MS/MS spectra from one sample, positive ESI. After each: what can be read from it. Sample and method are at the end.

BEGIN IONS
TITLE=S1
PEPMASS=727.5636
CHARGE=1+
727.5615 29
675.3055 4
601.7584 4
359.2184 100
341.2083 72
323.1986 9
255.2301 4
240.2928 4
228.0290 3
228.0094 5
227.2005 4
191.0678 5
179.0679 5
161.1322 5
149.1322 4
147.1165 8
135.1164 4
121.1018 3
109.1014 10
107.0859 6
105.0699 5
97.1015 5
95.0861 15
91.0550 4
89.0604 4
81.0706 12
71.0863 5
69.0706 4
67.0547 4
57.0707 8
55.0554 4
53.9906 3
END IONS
Tentative composition C47H76NaO4+. Retention time: 1293 s.

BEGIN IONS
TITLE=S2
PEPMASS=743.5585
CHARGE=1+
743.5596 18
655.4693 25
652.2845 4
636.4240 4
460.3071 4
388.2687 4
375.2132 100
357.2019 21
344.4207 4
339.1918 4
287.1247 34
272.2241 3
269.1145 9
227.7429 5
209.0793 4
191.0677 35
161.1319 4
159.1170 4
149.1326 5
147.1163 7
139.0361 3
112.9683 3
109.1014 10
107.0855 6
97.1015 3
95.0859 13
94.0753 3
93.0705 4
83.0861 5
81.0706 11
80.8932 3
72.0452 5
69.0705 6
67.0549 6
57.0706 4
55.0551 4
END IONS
Tentative composition C47H76NaO5+. Retention time: 1279 s.

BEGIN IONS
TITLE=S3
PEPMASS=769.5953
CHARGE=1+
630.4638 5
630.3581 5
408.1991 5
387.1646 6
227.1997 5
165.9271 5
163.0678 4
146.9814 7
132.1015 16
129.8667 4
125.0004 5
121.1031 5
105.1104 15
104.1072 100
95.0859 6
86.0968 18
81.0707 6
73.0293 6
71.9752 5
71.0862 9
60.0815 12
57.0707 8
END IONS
Fragments with one fitting formula: 104.1072 C5H14NO+, 95.0859 C7H11+, 86.0968 C5H12N+, 71.0862 C5H11+. Retention time: 1245 s.

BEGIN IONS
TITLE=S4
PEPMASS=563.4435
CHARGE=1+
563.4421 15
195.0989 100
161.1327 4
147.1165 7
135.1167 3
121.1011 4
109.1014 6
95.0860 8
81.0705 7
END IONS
Tentative composition C36H60NaO3+. Retention time: 1263 s.

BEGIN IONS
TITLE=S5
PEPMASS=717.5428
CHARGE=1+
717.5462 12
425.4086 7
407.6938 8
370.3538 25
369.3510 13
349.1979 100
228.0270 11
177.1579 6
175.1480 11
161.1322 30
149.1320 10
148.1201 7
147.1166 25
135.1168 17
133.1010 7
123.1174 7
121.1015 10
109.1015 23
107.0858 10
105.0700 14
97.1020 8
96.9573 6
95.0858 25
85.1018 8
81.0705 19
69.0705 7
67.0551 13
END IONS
Fragments with one fitting formula: 123.1174 C9H15+, 121.1015 C9H13+, 109.1015 C8H13+, 107.0858 C8H11+, 105.0700 C8H9+, 97.1020 C7H13+, 95.0858 C7H11+, 85.1018 C6H13+, 81.0705 C6H9+, 69.0705 C5H9+. Retention time: 1274 s.

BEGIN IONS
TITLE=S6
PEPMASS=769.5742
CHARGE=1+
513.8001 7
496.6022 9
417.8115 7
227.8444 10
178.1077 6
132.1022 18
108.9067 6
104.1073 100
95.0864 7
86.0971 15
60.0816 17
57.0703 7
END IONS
Fragments with one fitting formula: 132.1022 C6H14NO2+, 104.1073 C5H14NO+, 86.0971 C5H12N+, 57.0703 C4H9+. Retention time: 1267 s.

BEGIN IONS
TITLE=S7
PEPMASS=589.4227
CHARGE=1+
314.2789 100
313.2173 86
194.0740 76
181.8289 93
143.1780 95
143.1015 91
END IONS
Tentative composition C32H62O7P+. This scan alone may not settle the call. Retention time: 1315 s.

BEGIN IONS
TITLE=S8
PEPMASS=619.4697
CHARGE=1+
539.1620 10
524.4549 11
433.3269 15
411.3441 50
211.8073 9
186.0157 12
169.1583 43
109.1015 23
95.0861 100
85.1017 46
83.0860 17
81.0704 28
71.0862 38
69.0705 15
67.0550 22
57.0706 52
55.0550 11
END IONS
Fragments with one fitting formula: 109.1015 C8H13+, 95.0861 C7H11+, 85.1017 C6H13+, 83.0860 C6H11+, 81.0704 C6H9+, 71.0862 C5H11+, 69.0705 C5H9+. Retention time: 1278 s.

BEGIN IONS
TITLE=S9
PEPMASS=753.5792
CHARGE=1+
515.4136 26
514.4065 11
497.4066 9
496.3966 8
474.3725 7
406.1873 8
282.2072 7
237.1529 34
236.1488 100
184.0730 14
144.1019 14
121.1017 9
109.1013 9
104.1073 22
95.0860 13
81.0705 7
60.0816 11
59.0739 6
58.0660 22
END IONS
Fragments with one fitting formula: 121.1017 C9H13+, 109.1013 C8H13+, 104.1073 C5H14NO+, 95.0860 C7H11+, 81.0705 C6H9+. Retention time: 1253 s.

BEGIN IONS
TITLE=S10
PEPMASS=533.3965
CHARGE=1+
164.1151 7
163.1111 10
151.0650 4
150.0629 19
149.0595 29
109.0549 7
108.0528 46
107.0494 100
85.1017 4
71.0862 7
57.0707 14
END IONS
Fragments with one fitting formula: 107.0494 C7H7O+, 71.0862 C5H11+. Retention time: 1301 s.

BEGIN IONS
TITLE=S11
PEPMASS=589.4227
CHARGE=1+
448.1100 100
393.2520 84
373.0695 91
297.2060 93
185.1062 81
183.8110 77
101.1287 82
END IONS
Tentative composition C32H62O7P+. This scan alone may not settle the call. Retention time: 1238 s.

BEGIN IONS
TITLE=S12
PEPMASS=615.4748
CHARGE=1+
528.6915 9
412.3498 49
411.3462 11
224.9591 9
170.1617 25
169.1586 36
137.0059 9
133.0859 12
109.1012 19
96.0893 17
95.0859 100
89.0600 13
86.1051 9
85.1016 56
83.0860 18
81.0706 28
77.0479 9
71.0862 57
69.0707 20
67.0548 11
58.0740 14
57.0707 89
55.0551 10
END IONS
Fragments with one fitting formula: 109.1012 C8H13+, 95.0859 C7H11+, 89.0600 C4H9O2+, 85.1016 C6H13+, 83.0860 C6H11+, 81.0706 C6H9+, 71.0862 C5H11+, 67.0548 C5H7+. Retention time: 1278 s.

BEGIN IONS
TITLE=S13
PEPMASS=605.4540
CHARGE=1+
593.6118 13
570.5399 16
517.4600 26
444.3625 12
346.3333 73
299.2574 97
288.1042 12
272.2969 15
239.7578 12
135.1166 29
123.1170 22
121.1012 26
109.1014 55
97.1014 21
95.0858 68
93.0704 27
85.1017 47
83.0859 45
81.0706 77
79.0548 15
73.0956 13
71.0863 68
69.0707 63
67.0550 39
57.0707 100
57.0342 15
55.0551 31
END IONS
Fragments with one fitting formula: 123.1170 C9H15+, 109.1014 C8H13+, 97.1014 C7H13+, 95.0858 C7H11+, 93.0704 C7H9+, 85.1017 C6H13+, 83.0859 C6H11+, 81.0706 C6H9+, 79.0548 C6H7+, 71.0863 C5H11+. Retention time: 1278 s.

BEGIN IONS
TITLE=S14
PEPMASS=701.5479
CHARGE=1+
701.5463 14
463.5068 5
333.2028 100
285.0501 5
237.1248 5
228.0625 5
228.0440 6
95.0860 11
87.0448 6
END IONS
Fragments with one fitting formula: 95.0860 C7H11+, 87.0448 C4H7O2+. Retention time: 1293 s.

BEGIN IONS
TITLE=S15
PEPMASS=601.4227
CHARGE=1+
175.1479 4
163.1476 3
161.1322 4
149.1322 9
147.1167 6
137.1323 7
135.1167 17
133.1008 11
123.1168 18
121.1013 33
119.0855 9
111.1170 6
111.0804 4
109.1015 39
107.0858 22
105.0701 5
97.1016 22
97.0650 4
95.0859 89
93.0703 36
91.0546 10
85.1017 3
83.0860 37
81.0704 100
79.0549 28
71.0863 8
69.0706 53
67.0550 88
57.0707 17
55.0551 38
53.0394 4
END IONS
Ranked ion formulas (unconfirmed): C33H62O7P+, score 0.57. Top candidate: [M+H]+ of C33H61O7P. If C33H62O7P+: assigned ions: 161.1322 C12H17+, 149.1322 C11H17+, 147.1167 C11H15+, 137.1323 C10H17+, 135.1167 C10H15+, 133.1008 C10H13+, 123.1168 C9H15+, 121.1013 C9H13+, 119.0855 C9H11+, 111.1170 C8H15+, 111.0804 C7H11O+, 109.1015 C8H13+, 107.0858 C8H11+, 105.0701 C8H9+, 97.1016 C7H13+, 97.0650 C6H9O+, 95.0859 C7H11+, 93.0703 C7H9+, 91.0546 C7H7+, 83.0860 C6H11+, 81.0704 C6H9+, 79.0549 C6H7+, 71.0863 C5H11+, 69.0706 C5H9+, 67.0550 C5H7+, 57.0707 C4H9+, 55.0551 C4H7+. Retention time: 1264 s.

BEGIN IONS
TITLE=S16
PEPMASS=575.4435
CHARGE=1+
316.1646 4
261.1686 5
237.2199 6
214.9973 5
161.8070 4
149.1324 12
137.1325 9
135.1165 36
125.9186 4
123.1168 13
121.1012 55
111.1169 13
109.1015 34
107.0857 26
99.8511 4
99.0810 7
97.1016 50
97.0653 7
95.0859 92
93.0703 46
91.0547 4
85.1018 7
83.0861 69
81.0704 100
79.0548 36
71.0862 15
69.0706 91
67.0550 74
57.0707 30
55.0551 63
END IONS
Fragments with one fitting formula: 121.1012 C9H13+, 111.1169 C8H15+, 109.1015 C8H13+, 107.0857 C8H11+, 99.0810 C6H11O+, 97.1016 C7H13+, 97.0653 C6H9O+, 95.0859 C7H11+, 93.0703 C7H9+, 85.1018 C6H13+, 83.0861 C6H11+, 81.0704 C6H9+, 79.0548 C6H7+, 71.0862 C5H11+, 69.0706 C5H9+, 67.0550 C5H7+. Ranked ion formulas (unconfirmed): C32H64O6P+, score 0.45. Retention time: 1242 s.

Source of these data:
Species: Homo sapiens
Acquired on: Q Exactive Plus
Study design: Blood plasma lipid extracts from lean non-diabetic, obese non-diabetic and obese type 2 diabetic individuals were profiled to identify and quantify oxidized complex lipids (epilipidome). The design compares three phenotype groups with about 50 individuals each.
Material: blood plasma
Extract: MTBE/methanol
Data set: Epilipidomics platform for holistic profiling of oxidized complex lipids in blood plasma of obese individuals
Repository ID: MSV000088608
